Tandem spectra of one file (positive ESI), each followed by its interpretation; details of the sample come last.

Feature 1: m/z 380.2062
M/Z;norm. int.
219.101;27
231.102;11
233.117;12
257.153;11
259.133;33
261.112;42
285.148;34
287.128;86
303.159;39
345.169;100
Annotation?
C20H30NO6+; most likely C20H26O6 as [M+NH4]+. No structure assigned. Observed at 415 s.

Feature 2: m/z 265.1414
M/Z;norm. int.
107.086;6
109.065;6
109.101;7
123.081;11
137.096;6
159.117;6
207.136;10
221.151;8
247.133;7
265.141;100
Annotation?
C13H22NaO4+; most likely C13H22O4 as [M+Na]+. No structure assigned. This ion alone may not settle the call. Estimated probability 0.73. Observed at 429 s.
Fragment ions: 265.141 precursor; 221.151 C12H22NaO2+ loss of CO2; 207.136 C11H20NaO2+ loss of C2H2O2; 159.117 C12H15+; 109.101 C8H13+; 109.065 C7H9O+; 107.086 C8H11+

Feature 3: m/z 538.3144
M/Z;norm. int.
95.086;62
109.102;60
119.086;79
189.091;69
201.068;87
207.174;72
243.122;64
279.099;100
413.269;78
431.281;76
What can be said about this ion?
Small ions: 119.086 C9H11+, 109.102 C8H13+, 95.086 C7H11+. No formula scored well. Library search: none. Observed at 447 s.

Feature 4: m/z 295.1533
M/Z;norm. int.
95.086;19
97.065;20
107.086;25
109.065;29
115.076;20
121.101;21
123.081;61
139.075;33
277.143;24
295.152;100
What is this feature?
Precursor loses H2O to 277.143. Tentative formulas, best first: C16H23O5+ (score 0.70, explains 72%). The first would be C16H22O5 as [M+H]+. Assuming C16H23O5+: main product ions: 277.143 C16H21O4+, 139.075 C8H11O2+, 115.076 C6H11O2+, 109.065 C7H9O+, 107.086 C8H11+, 97.065 C6H9O+, 95.086 C7H11+. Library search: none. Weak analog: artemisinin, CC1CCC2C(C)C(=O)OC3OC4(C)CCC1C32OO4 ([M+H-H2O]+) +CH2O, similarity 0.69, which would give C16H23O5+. Observed at 384 s.

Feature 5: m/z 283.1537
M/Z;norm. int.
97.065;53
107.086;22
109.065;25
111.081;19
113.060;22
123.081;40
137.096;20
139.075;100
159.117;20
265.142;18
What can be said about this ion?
C15H23O5+; most likely C15H22O5 as [M+H]+. No structure assigned. Estimated probability 0.79. Observed at 402 s.
Fragment ions: 159.117 C12H15+; 139.075 C8H11O2+; 113.060 C6H9O2+; 111.081 C7H11O+; 109.065 C7H9O+; 107.086 C8H11+; 97.065 C6H9O+
Ranked candidates for C15H22O5 [M+H]+: 0.36 artemisinin, CC1CCC2C(C)C(=O)OC3OC4(C)CCC1C32OO4; 0.11 CC1CCC2CC(=O)OC3(C)OC4(C)CCC1C23OO4; 0.10 CC1CCC2C(C)C(=O)OC3OC4CC1C32OC4(C)O; 0.43 none of these

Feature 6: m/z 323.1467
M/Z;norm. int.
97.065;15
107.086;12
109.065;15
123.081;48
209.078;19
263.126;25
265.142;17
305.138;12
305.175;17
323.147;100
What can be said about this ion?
Best ion formula, uncertain: C15H24NaO6+. Estimated probability 0.60. Observed at 376 s.
Fragment ions: 323.147 precursor; 265.142 C13H22NaO4+ loss of C2H2O2; 263.126 C13H20NaO4+ loss of C2H4O2; 209.078 C9H14NaO4+; 109.065 C7H9O+; 107.086 C8H11+; 97.065 C6H9O+

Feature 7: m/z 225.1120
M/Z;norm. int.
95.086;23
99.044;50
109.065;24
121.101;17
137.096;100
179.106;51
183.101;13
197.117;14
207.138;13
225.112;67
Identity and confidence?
C12H17O4+; most likely C12H16O4 as [M+H]+. No structure assigned. Estimated probability 0.87. Observed at 390 s.
Fragment ions: 225.112 precursor; 197.117 C11H17O3+ loss of CO; 183.101 C10H15O3+ loss of C2H2O; 179.106 C11H15O2+ loss of CH2O2; 109.065 C7H9O+; 99.044 C5H7O2+; 95.086 C7H11+

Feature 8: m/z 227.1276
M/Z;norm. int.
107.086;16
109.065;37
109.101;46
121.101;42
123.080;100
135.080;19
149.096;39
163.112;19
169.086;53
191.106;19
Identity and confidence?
C12H19O4+; most likely C12H18O4 as [M+H]+. No structure assigned. Estimated probability 0.84. Observed at 432 s.
Fragment ions: 191.106 C12H15O2+ loss of 2 H2O; 169.086 C9H13O3+ loss of C3H6O; 163.112 C11H15O+ loss of CH2O2 + H2O; 109.101 C8H13+; 109.065 C7H9O+; 107.086 C8H11+

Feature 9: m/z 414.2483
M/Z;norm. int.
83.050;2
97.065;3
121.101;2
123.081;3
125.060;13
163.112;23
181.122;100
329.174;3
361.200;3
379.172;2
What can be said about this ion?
C21H36NO7+; most likely C21H32O7 as [M+NH4]+. No structure assigned. Estimated probability 0.75. Observed at 399 s.
Fragment ions: 181.122 C11H17O2+; 163.112 C11H15O+; 125.060 C7H9O2+

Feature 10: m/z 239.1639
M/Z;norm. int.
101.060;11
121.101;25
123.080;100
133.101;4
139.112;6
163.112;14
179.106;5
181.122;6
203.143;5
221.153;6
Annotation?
C14H23O3+; most likely C14H22O3 as [M+H]+. No structure assigned. Estimated probability 0.85. Observed at 428 s.
Fragment ions: 203.143 C14H19O+ loss of 2 H2O; 181.122 C11H17O2+ loss of C3H6O; 179.106 C11H15O2+ loss of C3H8O; 163.112 C11H15O+ loss of C3H8O2; 139.112 C9H15O+; 101.060 C5H9O2+

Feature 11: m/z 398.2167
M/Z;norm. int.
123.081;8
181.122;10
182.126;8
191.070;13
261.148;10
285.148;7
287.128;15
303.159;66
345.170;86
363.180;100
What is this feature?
C20H32NO7+; most likely C20H28O7 as [M+NH4]+. No structure assigned. Observed at 400 s.

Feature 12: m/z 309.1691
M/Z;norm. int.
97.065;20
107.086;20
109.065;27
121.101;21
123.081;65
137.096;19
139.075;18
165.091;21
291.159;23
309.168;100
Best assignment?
Precursor loses H2O to 291.159. Small ions: 109.065 C7H9O+, 107.086 C8H11+, 97.065 C6H9O+. No formula scored well. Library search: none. Observed at 405 s.

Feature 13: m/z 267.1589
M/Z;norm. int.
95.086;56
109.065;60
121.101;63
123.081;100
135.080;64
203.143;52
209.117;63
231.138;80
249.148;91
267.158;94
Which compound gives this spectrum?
Precursor loses H2O to 249.148, 2 H2O to 231.138, CH2O2 + H2O to 203.143. Small ions: 109.065 C7H9O+, 95.086 C7H11+. No formula scored well. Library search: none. Observed at 395 s.

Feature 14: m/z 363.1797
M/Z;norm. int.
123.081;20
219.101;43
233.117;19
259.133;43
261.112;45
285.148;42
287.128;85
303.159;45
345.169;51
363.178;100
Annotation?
Precursor loses H2O to 345.169, C2H4O2 to 303.159. No formula scored well. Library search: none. Observed at 415 s.

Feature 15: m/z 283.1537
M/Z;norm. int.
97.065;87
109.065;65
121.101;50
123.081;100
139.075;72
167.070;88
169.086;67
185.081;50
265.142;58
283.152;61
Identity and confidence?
Small ions: 109.065 C7H9O+, 97.065 C6H9O+. No formula scored well. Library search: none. Observed at 376 s.

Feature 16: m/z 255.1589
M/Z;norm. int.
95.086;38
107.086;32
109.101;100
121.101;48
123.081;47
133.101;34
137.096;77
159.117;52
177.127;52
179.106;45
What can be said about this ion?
C14H23O4+; most likely C14H22O4 as [M+H]+. No structure assigned. Estimated probability 0.86. Observed at 393 s.
Fragment ions: 179.106 C11H15O2+ loss of C3H8O2; 177.127 C12H17O+ loss of C2H6O3; 159.117 C12H15+ loss of C2H8O4; 109.101 C8H13+; 107.086 C8H11+; 95.086 C7H11+
Ranked candidates for C14H22O4 [M+H]+: 0.11 CC1CCC2C(C)OC3OC4(C)CCC1C32OO4; 0.89 none of these

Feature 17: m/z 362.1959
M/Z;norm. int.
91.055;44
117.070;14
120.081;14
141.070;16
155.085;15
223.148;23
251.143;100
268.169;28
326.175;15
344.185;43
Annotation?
Ion formula C20H28NO5+; adduct and structure open. Observed at 400 s.

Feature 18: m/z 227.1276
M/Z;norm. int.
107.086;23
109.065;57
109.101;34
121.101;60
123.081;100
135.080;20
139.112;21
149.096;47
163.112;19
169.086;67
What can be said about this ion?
C12H19O4+; most likely C12H18O4 as [M+H]+. No structure assigned. Estimated probability 0.84. Observed at 396 s.
Fragment ions: 169.086 C9H13O3+ loss of C3H6O; 163.112 C11H15O+ loss of CH2O2 + H2O; 139.112 C9H15O+ loss of C3H4O3; 109.101 C8H13+; 109.065 C7H9O+; 107.086 C8H11+

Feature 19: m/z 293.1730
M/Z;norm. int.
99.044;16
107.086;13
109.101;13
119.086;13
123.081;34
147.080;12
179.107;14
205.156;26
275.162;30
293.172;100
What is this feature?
Best ion formula, uncertain: C15H26NaO4+. This scan alone may not settle the call. Estimated probability 0.73. Observed at 457 s.
Fragment ions: 293.172 precursor; 275.162 C15H24NaO3+ loss of H2O; 205.156 C12H22NaO+ loss of C3H4O3; 179.107 C11H15O2+; 147.080 C10H11O+; 119.086 C9H11+; 109.101 C8H13+; 107.086 C8H11+; 99.044 C5H7O2+

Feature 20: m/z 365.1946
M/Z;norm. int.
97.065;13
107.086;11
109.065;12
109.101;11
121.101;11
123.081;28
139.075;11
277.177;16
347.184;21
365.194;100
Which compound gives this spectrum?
Best ion formula, uncertain: C18H30NaO6+. Estimated probability 0.72. Observed at 440 s.
Fragment ions: 365.194 precursor; 347.184 C18H28NaO5+ loss of H2O; 139.075 C8H11O2+; 109.101 C8H13+; 109.065 C7H9O+; 107.086 C8H11+; 97.065 C6H9O+

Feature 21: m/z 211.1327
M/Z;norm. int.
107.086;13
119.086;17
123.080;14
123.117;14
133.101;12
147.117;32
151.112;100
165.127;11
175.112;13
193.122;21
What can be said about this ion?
C12H19O3+; most likely C12H18O3 as [M+H]+. No structure assigned. Estimated probability 0.86. Observed at 401 s.
Fragment ions: 193.122 C12H17O2+ loss of H2O; 175.112 C12H15O+ loss of 2 H2O; 165.127 C11H17O+ loss of CH2O2; 151.112 C10H15O+ loss of C2H4O2; 119.086 C9H11+ loss of C3H8O3; 107.086 C8H11+

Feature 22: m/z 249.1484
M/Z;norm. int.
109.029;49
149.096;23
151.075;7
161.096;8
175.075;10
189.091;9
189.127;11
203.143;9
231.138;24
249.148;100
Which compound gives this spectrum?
C15H21O3+; most likely C15H20O3 as [M+H]+. No structure assigned. Estimated probability 0.83. Observed at 389 s.
Fragment ions: 249.148 precursor; 231.138 C15H19O2+ loss of H2O; 203.143 C14H19O+ loss of CH2O2; 189.127 C13H17O+ loss of C2H4O2; 189.091 C12H13O2+ loss of C3H8O; 175.075 C11H11O2+ loss of C4H10O; 161.096 C11H13O+ loss of C4H8O2; 151.075 C9H11O2+ loss of C6H10O; 109.029 C6H5O2+

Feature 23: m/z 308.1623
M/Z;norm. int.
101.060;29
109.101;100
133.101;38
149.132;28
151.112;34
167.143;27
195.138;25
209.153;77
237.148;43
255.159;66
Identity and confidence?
Precursor loses C2H8NO4P to 167.143. Small ions: 109.101 C8H13+, 101.060 C5H9O2+. No formula scored well. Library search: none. Observed at 451 s.

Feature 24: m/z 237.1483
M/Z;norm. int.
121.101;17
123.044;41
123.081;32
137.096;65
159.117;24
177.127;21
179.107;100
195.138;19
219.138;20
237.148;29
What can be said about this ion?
C14H21O3+; most likely C14H20O3 as [M+H]+. No structure assigned. Estimated probability 0.80. Observed at 434 s.
Fragment ions: 237.148 precursor; 219.138 C14H19O2+ loss of H2O; 195.138 C12H19O2+ loss of C2H2O; 179.107 C11H15O2+ loss of C3H6O; 177.127 C12H17O+ loss of C2H4O2; 159.117 C12H15+ loss of C2H6O3; 123.044 C7H7O2+
Ranked candidates for C14H20O3 [M+H]+: 0.17 CC(=O)C=C(C)C12OOC(C=C1C)CC2(C)C; 0.05 CC(=O)C=C(C)C12OC1(C)C1OC1CC2(C)C; 0.03 CC(=O)C=CC12OC1(C)C1(CCC2(C)C)CO1; 0.75 none of these

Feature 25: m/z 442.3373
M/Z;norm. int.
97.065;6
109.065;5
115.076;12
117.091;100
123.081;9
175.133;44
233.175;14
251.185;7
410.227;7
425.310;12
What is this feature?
[M+NH4]+ of C21H44O8, probably PPG (7), CC(O)COC(C)COC(C)COC(C)COC(C)COC(C)COC(C)CO. Likely class: Organooxygen compounds. Estimated probability 0.72. Observed at 419 s.
Fragment ions: 251.185 C12H27O5+; 233.175 C12H25O4+; 175.133 C9H19O3+; 117.091 C6H13O2+; 115.076 C6H11O2+; 109.065 C7H9O+; 97.065 C6H9O+
Ranked candidates for C21H44O8 [M+NH4]+: 0.72 PPG (7), CC(O)COC(C)COC(C)COC(C)COC(C)COC(C)COC(C)CO; 0.04 CC(O)COCC(C)OCC(C)OCC(C)OCC(C)OCC(C)OCC(C)O; 0.24 none of these

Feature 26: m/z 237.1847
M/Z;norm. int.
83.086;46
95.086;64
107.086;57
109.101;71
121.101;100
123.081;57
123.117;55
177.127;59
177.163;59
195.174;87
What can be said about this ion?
C15H25O2+; most likely C15H24O2 as [M+H]+. No structure assigned. Estimated probability 0.78. Observed at 458 s.
Fragment ions: 195.174 C13H23O+ loss of C2H2O; 177.163 C13H21+ loss of C2H4O2; 177.127 C12H17O+ loss of C3H8O; 109.101 C8H13+; 107.086 C8H11+; 95.086 C7H11+; 83.086 C6H11+

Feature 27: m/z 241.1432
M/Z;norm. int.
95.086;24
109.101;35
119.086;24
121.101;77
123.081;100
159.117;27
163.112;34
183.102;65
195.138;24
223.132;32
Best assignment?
C13H21O4+; most likely C13H20O4 as [M+H]+. No structure assigned. Estimated probability 0.81. Observed at 396 s.
Fragment ions: 195.138 C12H19O2+ loss of CH2O2; 183.102 C10H15O3+ loss of C3H6O; 163.112 C11H15O+ loss of C2H6O3; 159.117 C12H15+ loss of CH6O4; 119.086 C9H11+; 109.101 C8H13+; 95.086 C7H11+

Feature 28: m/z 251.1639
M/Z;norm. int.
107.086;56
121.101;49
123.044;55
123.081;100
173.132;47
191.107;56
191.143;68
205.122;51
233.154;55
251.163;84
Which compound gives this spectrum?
C15H23O3+; most likely C15H22O3 as [M+H]+. No structure assigned. Estimated probability 0.80. Observed at 442 s.
Fragment ions: 251.163 precursor; 233.154 C15H21O2+ loss of H2O; 205.122 C13H17O2+ loss of C2H6O; 191.143 C13H19O+ loss of C2H4O2; 191.107 C12H15O2+ loss of C3H8O; 173.132 C13H17+ loss of C2H6O3; 123.044 C7H7O2+; 107.086 C8H11+

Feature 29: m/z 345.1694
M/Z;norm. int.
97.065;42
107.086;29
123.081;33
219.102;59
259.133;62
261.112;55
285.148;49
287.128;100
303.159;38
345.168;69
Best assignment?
Precursor loses C2H2O to 303.159, C2H4O2 to 285.148. Small ions: 107.086 C8H11+, 97.065 C6H9O+. No formula scored well. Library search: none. Observed at 415 s.

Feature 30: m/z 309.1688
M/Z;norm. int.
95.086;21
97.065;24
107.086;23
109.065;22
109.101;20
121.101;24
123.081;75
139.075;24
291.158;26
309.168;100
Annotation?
Precursor loses H2O to 291.158. Small ions: 109.101 C8H13+, 109.065 C7H9O+, 107.086 C8H11+, 97.065 C6H9O+, 95.086 C7H11+. No formula scored well. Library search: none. Observed at 441 s.

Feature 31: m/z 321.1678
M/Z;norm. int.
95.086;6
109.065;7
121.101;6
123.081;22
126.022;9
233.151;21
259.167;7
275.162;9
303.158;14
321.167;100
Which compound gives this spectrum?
C16H26NaO5+; most likely C16H26O5 as [M+Na]+. No structure assigned. This scan alone may not settle the call. Estimated probability 0.79. Observed at 425 s.
Fragment ions: 321.167 precursor; 303.158 C16H24NaO4+ loss of H2O; 275.162 C15H24NaO3+ loss of CH2O2; 259.167 C15H24NaO2+ loss of CH2O3; 233.151 C13H22NaO2+ loss of C3H4O3; 109.065 C7H9O+; 95.086 C7H11+

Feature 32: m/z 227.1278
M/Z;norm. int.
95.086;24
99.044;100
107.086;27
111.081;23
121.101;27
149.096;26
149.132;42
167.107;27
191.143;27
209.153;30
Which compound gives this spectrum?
C12H19O4+; most likely C12H18O4 as [M+H]+. No structure assigned. Estimated probability 0.80. Observed at 453 s.
Fragment ions: 167.107 C10H15O2+ loss of C2H4O2; 149.132 C11H17+ loss of CH2O4; 111.081 C7H11O+; 107.086 C8H11+; 99.044 C5H7O2+; 95.086 C7H11+

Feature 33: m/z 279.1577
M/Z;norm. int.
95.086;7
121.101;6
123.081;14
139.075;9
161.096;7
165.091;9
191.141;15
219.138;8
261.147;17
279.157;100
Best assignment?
Precursor loses H2O to 261.147, C2H4O2 to 219.138. Small ions: 95.086 C7H11+. No formula scored well. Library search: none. Observed at 414 s.

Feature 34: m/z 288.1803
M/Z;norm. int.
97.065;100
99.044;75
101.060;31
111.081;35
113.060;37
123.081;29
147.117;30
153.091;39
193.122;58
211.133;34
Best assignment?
C14H26NO5+; most likely C14H22O5 as [M+NH4]+. No structure assigned. Estimated probability 0.88. Observed at 398 s.
Fragment ions: 211.133 C12H19O3+ loss of C2H7NO2; 193.122 C12H17O2+ loss of C2H9NO3; 153.091 C9H13O2+; 113.060 C6H9O2+; 111.081 C7H11O+; 101.060 C5H9O2+; 99.044 C5H7O2+; 97.065 C6H9O+

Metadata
Source given for the study: environmental samples
Mass spectrometer: Q Exactive
Sample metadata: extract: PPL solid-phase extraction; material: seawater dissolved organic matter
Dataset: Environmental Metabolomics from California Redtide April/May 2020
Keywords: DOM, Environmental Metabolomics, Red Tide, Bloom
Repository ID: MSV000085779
